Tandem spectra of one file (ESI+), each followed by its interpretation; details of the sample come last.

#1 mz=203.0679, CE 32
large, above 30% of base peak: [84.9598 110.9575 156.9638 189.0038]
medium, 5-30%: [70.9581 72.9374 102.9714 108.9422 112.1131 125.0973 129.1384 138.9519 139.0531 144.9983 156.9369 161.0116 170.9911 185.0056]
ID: Unassigned. The spectrum may be mixed. Eluted at 565 s.

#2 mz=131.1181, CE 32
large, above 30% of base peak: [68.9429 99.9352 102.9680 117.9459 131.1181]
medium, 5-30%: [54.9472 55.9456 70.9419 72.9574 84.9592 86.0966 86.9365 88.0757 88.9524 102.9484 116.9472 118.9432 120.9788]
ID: Reads as inorganic or metal-containing ion. (p = 0.80) The spectrum may be mixed. Eluted at 565 s.

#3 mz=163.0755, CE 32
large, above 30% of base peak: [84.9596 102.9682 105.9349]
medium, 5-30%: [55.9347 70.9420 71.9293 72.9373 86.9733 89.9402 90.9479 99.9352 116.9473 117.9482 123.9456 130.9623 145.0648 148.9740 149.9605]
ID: Reads as inorganic or metal-containing ion. (p = 0.80) The spectrum may be mixed. Eluted at 565 s.

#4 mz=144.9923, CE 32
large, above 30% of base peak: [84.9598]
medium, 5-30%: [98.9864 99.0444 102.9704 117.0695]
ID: Reads as inorganic or metal-containing ion. A better scan would help confirm this. (p = 0.78) The spectrum may be mixed. Eluted at 565 s.

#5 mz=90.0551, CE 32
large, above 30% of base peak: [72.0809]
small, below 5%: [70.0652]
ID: Tentative composition C3H8NO2+. Some main peaks are unassigned, so the spectrum may be mixed. The spectrum may be mixed. Eluted at 565 s.

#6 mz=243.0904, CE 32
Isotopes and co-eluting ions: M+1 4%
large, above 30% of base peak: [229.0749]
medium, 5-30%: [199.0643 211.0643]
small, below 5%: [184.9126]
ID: Reads as metal adduct ion. (p = 0.89). Eluted at 566 s.

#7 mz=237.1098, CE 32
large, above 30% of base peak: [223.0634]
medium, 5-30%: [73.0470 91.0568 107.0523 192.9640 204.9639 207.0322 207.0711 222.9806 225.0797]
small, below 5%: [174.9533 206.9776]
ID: Reads as siloxane background ion. (p = 0.95) The spectrum may be mixed. Eluted at 566 s.

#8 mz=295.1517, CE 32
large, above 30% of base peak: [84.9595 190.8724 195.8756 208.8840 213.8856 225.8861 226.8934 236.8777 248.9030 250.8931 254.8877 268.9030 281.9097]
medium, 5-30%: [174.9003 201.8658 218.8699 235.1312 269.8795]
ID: Reads as inorganic or metal-containing ion. (p = 0.80) The spectrum may be mixed. Eluted at 566 s.

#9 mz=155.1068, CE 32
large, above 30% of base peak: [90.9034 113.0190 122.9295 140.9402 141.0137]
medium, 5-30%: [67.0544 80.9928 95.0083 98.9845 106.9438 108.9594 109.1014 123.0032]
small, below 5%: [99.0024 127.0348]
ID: Ion formula C9H15O2+; adduct and structure open. A better scan would help confirm this. Some main peaks are unassigned, so the spectrum may be mixed. The spectrum may be mixed. Eluted at 566 s.

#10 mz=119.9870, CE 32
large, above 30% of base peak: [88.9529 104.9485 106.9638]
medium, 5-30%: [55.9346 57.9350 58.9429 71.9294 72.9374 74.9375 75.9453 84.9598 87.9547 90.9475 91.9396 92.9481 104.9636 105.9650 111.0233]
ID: Reads as inorganic or metal-containing ion. (p = 0.80) The spectrum may be mixed. Eluted at 566 s.

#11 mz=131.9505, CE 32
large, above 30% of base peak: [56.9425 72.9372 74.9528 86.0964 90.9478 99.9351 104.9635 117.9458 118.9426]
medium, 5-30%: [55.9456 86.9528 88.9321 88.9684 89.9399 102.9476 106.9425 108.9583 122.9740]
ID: Reads as inorganic or metal-containing ion. (p = 0.80) The spectrum may be mixed. Eluted at 567 s.

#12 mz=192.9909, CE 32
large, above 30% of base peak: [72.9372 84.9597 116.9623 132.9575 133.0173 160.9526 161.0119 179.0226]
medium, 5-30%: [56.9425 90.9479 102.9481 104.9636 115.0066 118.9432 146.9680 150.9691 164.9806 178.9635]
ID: Reads as inorganic or metal-containing ion. (p = 0.80) The spectrum may be mixed. Eluted at 567 s.

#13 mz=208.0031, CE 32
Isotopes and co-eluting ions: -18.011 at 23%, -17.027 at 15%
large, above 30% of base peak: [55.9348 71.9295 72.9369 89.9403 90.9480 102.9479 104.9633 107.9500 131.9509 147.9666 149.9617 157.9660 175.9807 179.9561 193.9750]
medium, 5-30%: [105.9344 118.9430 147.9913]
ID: Reads as inorganic or metal-containing ion. (p = 0.80). Eluted at 567 s.

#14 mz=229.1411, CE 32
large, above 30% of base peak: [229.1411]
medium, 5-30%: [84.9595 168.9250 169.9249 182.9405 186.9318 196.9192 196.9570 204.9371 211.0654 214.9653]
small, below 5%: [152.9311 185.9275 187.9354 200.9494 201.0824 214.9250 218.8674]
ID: Reads as inorganic or metal-containing ion. A better scan would help confirm this. (p = 0.78) The spectrum may be mixed. Eluted at 567 s.

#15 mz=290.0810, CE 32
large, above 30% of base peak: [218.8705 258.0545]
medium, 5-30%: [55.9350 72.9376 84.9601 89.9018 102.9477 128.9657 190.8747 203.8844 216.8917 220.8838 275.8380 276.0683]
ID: Probably not a sample metabolite as such: iron adduct ion, FeC11H22O5+. A better scan would help confirm this. (p = 0.90). Eluted at 567 s.

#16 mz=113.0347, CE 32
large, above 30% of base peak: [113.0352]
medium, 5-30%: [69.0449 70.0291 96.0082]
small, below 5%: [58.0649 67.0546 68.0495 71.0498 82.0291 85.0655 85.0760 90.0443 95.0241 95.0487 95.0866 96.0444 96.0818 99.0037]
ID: Tentatively Uracil, O=c1cc[nH]c(=O)[nH]1 (C4H4N2O2, [M+H]+). (p = 0.65) The spectrum may be mixed. Eluted at 567 s.
Fragment ions: 69.0449 C3H5N2+ (CO2 lost) | 70.0291 C3H4NO+ (HNCO lost) | 95.0241 C4H3N2O+ (H2O lost) | 96.0082 C4H2NO2+ (NH3 lost) | 113.0352 precursor
Structure candidates for C4H4N2O2 [M+H]+, most likely first: Uracil, O=c1cc[nH]c(=O)[nH]1 0.65 | other 0.35

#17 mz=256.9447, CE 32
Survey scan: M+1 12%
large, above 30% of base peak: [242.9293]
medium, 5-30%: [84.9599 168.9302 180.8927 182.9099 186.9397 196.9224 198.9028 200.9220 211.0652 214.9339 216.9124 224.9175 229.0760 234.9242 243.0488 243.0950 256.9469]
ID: Reads as inorganic or metal-containing ion. (p = 0.80). Eluted at 568 s.

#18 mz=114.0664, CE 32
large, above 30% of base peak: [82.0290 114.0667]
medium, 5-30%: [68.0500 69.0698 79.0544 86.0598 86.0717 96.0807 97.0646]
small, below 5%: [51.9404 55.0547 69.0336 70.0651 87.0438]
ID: Ion formula C4H8N3O+; adduct and structure open. The spectrum may be mixed. Eluted at 568 s.

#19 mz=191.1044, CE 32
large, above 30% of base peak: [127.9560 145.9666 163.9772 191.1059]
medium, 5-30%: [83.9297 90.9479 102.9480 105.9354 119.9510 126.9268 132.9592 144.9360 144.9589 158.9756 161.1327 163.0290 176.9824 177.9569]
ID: Reads as inorganic or metal-containing ion. (p = 0.80) The spectrum may be mixed. Eluted at 568 s.

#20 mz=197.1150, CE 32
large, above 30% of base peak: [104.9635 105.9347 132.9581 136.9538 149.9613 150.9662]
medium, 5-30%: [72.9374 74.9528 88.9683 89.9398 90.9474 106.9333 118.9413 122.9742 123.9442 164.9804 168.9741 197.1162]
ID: Reads as inorganic or metal-containing ion. (p = 0.80) The spectrum may be mixed. Eluted at 568 s.

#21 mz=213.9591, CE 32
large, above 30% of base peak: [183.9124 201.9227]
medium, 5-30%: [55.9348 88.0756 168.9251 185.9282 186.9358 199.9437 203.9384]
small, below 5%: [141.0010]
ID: Reads as inorganic or metal-containing ion. (p = 0.80). Eluted at 568 s.

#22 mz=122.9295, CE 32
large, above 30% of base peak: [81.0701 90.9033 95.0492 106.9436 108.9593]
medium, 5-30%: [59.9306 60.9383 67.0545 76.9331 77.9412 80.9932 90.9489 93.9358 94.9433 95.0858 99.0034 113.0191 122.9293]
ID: Neutral losses: CH4O to 90.9033. The spectrum may be mixed. Eluted at 568 s.

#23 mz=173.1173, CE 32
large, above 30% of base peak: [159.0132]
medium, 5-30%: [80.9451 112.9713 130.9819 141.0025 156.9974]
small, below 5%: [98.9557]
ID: Ion formula C9H17O3+; adduct and structure open. May be an in-source fragment. Some main peaks are unassigned, so the spectrum may be mixed. The spectrum may be mixed. Eluted at 568 s.

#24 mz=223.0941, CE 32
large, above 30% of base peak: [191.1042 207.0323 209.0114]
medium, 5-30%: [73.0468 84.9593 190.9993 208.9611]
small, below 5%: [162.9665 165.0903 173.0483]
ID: Reads as siloxane background ion. (p = 0.95) The spectrum may be mixed. Eluted at 569 s.

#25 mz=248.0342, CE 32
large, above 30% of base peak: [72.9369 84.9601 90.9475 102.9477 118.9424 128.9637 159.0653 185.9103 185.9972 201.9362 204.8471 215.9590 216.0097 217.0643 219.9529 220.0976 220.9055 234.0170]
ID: Reads as inorganic or metal-containing ion. A better scan would help confirm this. (p = 0.78). Eluted at 569 s.

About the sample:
Source: Homo sapiens
Acquired on: Thermo Q Exactive HF-X Orbitrap
Preparation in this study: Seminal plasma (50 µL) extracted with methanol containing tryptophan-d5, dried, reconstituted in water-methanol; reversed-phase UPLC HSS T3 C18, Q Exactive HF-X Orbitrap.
Run type: standard
Material: NIST SRM 1950 blood plasma
This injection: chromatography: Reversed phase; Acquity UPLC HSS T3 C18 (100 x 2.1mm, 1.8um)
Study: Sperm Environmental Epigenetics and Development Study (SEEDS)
